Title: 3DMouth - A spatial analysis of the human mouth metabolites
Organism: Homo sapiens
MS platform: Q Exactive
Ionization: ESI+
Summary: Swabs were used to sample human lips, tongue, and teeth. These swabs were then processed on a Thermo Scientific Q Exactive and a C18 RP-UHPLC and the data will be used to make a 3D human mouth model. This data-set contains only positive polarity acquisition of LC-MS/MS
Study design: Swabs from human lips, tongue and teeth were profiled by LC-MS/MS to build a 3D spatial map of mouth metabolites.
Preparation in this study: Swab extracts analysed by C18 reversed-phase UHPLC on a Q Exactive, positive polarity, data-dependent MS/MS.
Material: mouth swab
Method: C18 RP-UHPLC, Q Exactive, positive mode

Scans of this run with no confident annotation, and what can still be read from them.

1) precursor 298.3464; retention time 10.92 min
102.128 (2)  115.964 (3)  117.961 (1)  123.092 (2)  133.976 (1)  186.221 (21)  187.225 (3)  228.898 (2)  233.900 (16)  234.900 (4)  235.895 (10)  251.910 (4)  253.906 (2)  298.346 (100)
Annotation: Best ion formula, uncertain: C20H44N+.

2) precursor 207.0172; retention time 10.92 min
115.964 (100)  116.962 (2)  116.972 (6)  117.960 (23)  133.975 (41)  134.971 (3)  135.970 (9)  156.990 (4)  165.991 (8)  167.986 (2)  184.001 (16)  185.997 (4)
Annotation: Reads as inorganic or metal-containing ion. Estimated probability 0.80.

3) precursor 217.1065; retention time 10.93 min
83.050 (16) [C5H7O+]  89.061 (9) [C4H9O2+]  101.060 (13) [C5H9O2+]  111.044 (57) [C6H7O2+]  117.960 (11)  129.055 (21) [C6H9O3+ (C4H8O2 lost)]  135.928 (17)  152.941 (10)  153.937 (56)  155.070 (100)  156.074 (11)  172.133 (11)  173.081 (79)  217.106 (74) [C10H17O5+ (precursor)]
Annotation: Tentatively Lactone G (AA-DEG), O=C1CCCCC(=O)OCCOCCO1 (C10H16O5, [M+H]+). Estimated probability 0.67.
Candidates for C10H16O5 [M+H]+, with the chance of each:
  Lactone G (AA-DEG), O=C1CCCCC(=O)OCCOCCO1 67%
  other 33%

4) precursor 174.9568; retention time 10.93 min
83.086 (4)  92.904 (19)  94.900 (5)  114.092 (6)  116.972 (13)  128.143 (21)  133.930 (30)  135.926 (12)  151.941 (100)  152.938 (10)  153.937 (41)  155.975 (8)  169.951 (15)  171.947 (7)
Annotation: Reads as inorganic or metal-containing ion. Estimated probability 0.80.

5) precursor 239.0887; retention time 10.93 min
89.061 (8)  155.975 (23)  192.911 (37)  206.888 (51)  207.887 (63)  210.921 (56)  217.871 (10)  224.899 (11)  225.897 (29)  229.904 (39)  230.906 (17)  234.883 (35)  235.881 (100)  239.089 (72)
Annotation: Reads as inorganic or metal-containing ion. Estimated probability 0.80.

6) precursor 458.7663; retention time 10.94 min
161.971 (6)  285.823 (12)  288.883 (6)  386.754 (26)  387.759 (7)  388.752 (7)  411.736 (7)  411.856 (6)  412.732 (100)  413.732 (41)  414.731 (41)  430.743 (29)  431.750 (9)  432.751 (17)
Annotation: Reads as inorganic or metal-containing ion. Estimated probability 0.80.

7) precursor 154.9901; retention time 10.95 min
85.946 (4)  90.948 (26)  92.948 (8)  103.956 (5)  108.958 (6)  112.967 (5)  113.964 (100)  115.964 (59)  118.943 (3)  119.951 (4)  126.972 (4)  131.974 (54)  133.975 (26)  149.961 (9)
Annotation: Reads as inorganic or metal-containing ion. Estimated probability 0.80.

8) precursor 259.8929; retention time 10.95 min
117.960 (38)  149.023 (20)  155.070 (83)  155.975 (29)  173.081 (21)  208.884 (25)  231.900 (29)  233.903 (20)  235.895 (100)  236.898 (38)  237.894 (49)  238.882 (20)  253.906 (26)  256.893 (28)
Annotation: Reads as inorganic or metal-containing ion. Estimated probability 0.80.

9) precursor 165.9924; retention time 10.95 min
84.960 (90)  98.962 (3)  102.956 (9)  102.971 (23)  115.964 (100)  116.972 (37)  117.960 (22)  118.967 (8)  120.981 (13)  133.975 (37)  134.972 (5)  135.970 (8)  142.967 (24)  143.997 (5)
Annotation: Reads as inorganic or metal-containing ion. Estimated probability 0.80.

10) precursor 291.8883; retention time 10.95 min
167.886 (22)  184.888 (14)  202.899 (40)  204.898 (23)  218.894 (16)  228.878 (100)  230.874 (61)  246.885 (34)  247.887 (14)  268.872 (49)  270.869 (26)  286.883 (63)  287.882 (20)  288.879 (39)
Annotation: Reads as inorganic or metal-containing ion. Estimated probability 0.80.

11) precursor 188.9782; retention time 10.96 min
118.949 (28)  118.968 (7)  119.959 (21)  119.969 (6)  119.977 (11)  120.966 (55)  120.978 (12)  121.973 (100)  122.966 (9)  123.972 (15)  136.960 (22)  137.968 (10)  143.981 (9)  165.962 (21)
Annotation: Reads as inorganic or metal-containing ion. Estimated probability 0.80.

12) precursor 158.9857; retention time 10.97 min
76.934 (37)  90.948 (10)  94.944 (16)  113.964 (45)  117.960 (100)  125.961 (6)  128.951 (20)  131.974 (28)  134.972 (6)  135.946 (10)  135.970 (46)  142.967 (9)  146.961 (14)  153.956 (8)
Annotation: Reads as inorganic or metal-containing ion. Estimated probability 0.80.

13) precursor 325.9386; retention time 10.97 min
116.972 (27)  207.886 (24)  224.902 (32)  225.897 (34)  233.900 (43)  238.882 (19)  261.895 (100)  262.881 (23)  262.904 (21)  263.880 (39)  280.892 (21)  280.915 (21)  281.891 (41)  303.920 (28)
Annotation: Reads as inorganic or metal-containing ion. Estimated probability 0.80.

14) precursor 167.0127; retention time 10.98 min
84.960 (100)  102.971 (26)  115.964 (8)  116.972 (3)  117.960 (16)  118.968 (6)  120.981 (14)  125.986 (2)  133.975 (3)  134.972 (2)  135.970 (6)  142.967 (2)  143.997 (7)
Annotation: Reads as inorganic or metal-containing ion. Estimated probability 0.80.

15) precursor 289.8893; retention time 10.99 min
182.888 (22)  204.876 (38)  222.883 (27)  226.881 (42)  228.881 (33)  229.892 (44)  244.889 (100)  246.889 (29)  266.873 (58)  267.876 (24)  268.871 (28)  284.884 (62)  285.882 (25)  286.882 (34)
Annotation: Reads as inorganic or metal-containing ion. Estimated probability 0.80.
